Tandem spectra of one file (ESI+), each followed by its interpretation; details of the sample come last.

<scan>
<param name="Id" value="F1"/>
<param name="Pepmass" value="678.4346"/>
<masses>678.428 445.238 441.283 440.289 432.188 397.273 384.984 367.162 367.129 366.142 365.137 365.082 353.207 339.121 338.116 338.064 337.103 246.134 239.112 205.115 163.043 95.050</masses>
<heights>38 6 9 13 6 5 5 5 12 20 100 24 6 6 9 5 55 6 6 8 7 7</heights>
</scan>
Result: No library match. Candidate ion formulas, none certain: C34H65NO10P+ 0.12. tR 2.6 min.

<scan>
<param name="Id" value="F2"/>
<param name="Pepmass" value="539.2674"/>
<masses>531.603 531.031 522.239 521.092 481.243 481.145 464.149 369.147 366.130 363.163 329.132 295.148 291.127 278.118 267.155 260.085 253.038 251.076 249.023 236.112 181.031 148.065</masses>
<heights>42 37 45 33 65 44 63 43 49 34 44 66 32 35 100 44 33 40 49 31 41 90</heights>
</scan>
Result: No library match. Candidate ion formulas, none certain: C29H39N4O4S+ 0.13. Precursor loses NH3 to 522.239. tR 2.8 min.

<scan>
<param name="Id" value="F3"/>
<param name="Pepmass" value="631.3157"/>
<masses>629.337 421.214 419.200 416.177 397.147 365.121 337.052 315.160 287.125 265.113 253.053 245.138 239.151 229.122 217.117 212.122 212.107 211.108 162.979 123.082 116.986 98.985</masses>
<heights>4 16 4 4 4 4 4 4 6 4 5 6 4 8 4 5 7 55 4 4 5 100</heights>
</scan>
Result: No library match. Candidate ion formulas, none certain: C31H53O9P2+ 0.23. tR 3.6 min.

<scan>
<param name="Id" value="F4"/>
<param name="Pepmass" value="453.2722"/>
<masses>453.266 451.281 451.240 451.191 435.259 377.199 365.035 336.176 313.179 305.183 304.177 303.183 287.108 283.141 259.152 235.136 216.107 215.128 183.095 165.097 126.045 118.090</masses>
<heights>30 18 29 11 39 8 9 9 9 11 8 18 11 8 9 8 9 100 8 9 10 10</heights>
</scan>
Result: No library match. No confident formula. tR 3.7 min.

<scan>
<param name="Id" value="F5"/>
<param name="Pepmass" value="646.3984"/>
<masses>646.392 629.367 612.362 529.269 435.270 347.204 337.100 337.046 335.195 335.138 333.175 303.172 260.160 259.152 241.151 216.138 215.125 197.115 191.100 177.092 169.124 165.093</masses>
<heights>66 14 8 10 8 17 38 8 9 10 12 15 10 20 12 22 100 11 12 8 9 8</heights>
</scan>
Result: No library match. No confident formula. By mass alone: 169.124 C10H17O2+. tR 3.9 min.

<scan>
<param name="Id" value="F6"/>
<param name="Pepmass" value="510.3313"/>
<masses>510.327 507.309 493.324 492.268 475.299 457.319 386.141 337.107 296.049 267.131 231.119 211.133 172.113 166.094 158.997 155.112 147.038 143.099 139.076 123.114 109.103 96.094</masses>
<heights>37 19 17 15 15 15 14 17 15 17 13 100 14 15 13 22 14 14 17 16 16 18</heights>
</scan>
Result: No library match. No confident formula. Precursor loses H2O + NH3 to 475.299. By mass alone: 109.103 C8H13+. tR 4.3 min.

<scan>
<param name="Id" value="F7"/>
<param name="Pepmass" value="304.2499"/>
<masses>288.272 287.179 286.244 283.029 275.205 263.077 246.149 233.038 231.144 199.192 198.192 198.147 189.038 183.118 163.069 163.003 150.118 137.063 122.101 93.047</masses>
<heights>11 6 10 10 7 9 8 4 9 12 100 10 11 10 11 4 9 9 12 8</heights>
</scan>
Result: Tentative composition C16H34NO4+. This scan alone may not settle the call. Some main peaks are unassigned, so the spectrum may be mixed. tR 4.7 min.

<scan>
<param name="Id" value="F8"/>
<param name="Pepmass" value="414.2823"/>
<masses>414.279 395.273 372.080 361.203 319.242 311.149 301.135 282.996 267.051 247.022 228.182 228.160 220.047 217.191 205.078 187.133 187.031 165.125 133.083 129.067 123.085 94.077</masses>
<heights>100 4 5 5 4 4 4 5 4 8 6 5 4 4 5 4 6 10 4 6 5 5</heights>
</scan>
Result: Tentative composition C20H41NNaO6+. Another ion of the same compound would help confirm this. tR 4.8 min.

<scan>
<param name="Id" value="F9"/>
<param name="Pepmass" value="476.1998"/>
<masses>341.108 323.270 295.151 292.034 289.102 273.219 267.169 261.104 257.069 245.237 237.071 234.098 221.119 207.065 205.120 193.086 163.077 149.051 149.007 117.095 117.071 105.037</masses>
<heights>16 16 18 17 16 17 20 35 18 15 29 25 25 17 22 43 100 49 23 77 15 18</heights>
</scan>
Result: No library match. No confident formula. tR 5.1 min.

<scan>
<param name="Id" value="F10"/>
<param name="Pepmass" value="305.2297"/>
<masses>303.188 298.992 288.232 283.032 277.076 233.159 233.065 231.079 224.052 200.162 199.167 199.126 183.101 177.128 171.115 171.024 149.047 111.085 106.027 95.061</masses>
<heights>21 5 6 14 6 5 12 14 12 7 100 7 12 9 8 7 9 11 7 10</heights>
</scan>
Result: Likely formula C16H32O5 ([M+H]+, ion C16H33O5+). This scan alone may not settle the call. tR 5.6 min.
Peaks:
  199.167 C12H23O2+
Structure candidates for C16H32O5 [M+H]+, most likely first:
  2-[2-(2-hydroxyethoxy)ethoxy]ethyl decanoate, CCCCCCCCCC(=O)OCCOCCOCCO, p=0.41
  other, p=0.59

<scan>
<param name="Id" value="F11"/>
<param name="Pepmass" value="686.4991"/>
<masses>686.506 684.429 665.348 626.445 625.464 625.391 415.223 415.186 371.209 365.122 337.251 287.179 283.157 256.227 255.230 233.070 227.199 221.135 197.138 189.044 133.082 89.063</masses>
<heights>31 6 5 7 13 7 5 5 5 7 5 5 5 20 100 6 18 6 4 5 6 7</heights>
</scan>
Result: Tentative composition C34H72NO12+. Another ion of the same compound would help confirm this. tR 6.9 min.
Peaks:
  686.506 C34H72NO12+ (precursor)
  626.445 C31H64NO11+ (loss of C3H8O)
  337.251 C24H33O+
  287.179 C22H23+
  256.227 C15H30NO2+
  255.230 C16H31O2+
  227.199 C14H27O2+
  221.135 C17H17+

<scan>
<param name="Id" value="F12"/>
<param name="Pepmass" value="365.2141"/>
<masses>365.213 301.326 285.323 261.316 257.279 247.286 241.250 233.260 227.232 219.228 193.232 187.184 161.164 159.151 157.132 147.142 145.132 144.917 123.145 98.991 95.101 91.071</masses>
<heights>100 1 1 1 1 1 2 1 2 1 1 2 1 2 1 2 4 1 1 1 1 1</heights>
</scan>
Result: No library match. No confident formula. By mass alone: 161.164 C8H21N2O+, 159.151 C8H19N2O+. tR 8.0 min.

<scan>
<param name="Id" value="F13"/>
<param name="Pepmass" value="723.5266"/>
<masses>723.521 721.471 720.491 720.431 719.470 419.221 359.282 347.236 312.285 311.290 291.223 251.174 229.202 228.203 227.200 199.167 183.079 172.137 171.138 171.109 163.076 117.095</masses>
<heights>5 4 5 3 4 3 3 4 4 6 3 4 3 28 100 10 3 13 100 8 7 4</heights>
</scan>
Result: Tentatively CCCCCCCCCCCC(=O)OCCOCCOCCOCCOCCOCCOCCOCCOCCOC(=O)CCCCCCC or a related isomer (C38H74O12, [M+H]+). tR 8.2 min.
Peaks:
  723.521 C38H75O12+ (precursor)
  227.200 C14H27O2+
  199.167 C12H23O2+
  171.138 C10H19O2+
  163.076 C10H11O2+
Structure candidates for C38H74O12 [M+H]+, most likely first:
  CCCCCCCCCCCC(=O)OCCOCCOCCOCCOCCOCCOCCOCCOCCOC(=O)CCCCCCC, p=0.62
  other, p=0.38

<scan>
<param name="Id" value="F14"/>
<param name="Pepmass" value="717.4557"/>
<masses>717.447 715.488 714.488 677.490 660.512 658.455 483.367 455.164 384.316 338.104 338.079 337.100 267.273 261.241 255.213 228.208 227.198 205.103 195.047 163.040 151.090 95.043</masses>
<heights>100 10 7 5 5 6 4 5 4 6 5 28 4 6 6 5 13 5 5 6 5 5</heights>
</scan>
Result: Tentative composition C36H70KO11+. Another ion of the same compound would help confirm this. tR 8.2 min.

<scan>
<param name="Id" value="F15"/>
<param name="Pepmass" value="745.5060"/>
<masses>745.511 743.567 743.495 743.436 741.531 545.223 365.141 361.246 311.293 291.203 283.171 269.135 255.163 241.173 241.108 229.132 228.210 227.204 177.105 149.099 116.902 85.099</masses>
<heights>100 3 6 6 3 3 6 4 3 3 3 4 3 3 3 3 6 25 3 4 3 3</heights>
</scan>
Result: Tentative composition C38H74NaO12+. Another ion of the same compound would help confirm this. tR 8.3 min.

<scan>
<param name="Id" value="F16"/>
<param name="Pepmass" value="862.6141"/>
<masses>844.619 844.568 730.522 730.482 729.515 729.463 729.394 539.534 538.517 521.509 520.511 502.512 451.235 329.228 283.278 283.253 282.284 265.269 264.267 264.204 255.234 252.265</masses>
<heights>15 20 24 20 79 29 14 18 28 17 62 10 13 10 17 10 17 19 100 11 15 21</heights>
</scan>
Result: Tentatively the lipid Hex2Cer 34:1;O2 (C46H87NO13, [M+H]+). tR 8.6 min.
Peaks:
  844.619 C46H86NO12+ (loss of H2O)
  730.522 C43H72NO8+
  729.515 C40H73O11+
  538.517 C34H68NO3+
  520.511 C34H66NO2+
  451.235 C24H35O8+
  329.228 C25H29+
  264.267 C18H34N+
  255.234 C16H31O2+

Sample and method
Source: Homo sapiens
Mass spectrometer: maXis
Extract: 80% methanol
Material: skin swab
Clinical group: deceased
Method: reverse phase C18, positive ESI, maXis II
Treatment: decomposition of donor body outdoors
Dataset: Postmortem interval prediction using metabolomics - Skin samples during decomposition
